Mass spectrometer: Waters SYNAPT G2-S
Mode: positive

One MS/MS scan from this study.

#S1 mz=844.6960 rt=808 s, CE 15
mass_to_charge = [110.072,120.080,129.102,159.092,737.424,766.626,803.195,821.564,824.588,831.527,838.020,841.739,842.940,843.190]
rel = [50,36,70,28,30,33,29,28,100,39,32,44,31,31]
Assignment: Low-mass fragments fit 159.092 C10H11N2+, 110.072 C5H8N3+. Commonly read as 159.092 (tryptophan immonium), 110.072 (histidine immonium), though other structures fit. The spectrum may be mixed.
